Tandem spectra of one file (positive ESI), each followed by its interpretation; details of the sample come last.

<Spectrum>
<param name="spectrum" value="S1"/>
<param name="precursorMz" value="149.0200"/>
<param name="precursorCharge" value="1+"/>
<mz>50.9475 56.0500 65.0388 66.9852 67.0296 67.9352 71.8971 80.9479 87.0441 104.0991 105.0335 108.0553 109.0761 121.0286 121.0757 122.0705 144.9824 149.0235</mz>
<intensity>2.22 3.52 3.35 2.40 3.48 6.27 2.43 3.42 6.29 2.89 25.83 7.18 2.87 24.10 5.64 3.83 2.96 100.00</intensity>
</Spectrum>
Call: Unassigned. Eluted at 6.6 min.

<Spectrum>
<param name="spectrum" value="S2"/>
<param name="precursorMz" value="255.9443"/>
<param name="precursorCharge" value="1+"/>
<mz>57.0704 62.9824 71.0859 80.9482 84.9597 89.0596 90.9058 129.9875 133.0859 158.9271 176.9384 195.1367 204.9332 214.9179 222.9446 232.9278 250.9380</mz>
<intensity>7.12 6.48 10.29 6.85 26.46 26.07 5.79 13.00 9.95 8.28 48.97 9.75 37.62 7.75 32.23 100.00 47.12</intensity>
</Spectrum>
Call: Reads as inorganic or metal-containing ion. Estimated probability 0.80. Eluted at 6.6 min.

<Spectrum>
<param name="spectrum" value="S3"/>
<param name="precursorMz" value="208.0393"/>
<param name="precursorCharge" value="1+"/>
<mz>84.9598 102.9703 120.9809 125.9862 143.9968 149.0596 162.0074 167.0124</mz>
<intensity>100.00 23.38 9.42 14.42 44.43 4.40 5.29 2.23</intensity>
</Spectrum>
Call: Probably not a sample metabolite as such: calcium adduct ion, CaC7H10N3O2+. Estimated probability 0.80. Eluted at 6.6 min.

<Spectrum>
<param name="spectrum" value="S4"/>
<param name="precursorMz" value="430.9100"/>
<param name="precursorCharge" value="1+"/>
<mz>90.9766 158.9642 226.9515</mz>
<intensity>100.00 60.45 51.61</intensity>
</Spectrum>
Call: Reads as inorganic or metal-containing ion. Estimated probability 0.80. Eluted at 6.6 min.

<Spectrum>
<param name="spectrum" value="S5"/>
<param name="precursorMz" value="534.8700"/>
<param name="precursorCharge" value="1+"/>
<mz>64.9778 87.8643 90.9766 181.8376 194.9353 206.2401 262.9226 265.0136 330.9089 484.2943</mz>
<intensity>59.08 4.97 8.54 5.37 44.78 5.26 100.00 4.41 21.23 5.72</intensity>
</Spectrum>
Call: Reads as inorganic or metal-containing ion. Estimated probability 0.80. Eluted at 6.6 min.

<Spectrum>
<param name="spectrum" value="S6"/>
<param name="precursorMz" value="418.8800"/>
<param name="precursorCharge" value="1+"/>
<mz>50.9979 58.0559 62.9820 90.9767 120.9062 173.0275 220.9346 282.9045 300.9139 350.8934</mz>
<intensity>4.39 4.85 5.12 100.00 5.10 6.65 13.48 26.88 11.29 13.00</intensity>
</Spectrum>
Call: Reads as inorganic or metal-containing ion. Estimated probability 0.80. Eluted at 6.7 min.

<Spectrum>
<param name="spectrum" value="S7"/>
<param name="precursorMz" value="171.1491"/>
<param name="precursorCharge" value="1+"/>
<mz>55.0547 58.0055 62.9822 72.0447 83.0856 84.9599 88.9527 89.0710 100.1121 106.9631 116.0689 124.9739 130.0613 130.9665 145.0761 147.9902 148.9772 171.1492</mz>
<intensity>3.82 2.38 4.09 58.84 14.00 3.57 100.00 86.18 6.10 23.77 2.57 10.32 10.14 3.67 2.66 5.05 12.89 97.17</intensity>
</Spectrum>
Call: C9H19N2O+; most likely C9H18N2O as [M+H]+. No structure assigned. Estimated probability 0.87. Eluted at 6.7 min.
Peak formulas, by exact mass: 171.1492 = precursor; 100.1121 = C6H14N+ loss of C3H5NO; 89.0710 = C3H9N2O+ loss of C6H10; 83.0856 = C6H11+ loss of C3H8N2O; 72.0447 = C3H6NO+ loss of C6H13N
Chance of each structure for C9H18N2O [M+H]+: 3-Cyclohexyl-1,1-dimethylurea, CN(C)C(=O)NC1CCCCC1: 31%; 1-Cyclohexyl-3-ethylurea, CCNC(=O)NC1CCCCC1: 4%; not listed: 65%

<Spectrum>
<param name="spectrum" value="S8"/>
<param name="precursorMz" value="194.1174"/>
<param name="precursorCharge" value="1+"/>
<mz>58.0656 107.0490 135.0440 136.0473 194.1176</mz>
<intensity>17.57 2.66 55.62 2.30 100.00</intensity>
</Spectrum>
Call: [M]+ of C11H16NO2; best candidate, uncertain: (4-carboxyphenyl)methyl-trimethylazanium, C[N+](C)(C)Cc1ccc(C(=O)O)cc1. Estimated probability 0.58. Eluted at 6.7 min.
Peak formulas, by exact mass: 194.1176 = precursor; 135.0440 = C8H7O2+ loss of C3H9N; 107.0490 = C7H7O+ loss of C4H9NO; 58.0656 = C3H8N+
Chance of each structure for C11H16NO2 [M]+: (4-carboxyphenyl)methyl-trimethylazanium, C[N+](C)(C)Cc1ccc(C(=O)O)cc1: 58%; (3-carboxyphenyl)methyl-trimethylazanium, C[N+](C)(C)Cc1cccc(C(=O)O)c1: 6%; not listed: 36%

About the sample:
MS platform: Q Exactive
This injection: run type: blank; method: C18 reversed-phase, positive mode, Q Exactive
Project: SEED - Hyperbaric
Repository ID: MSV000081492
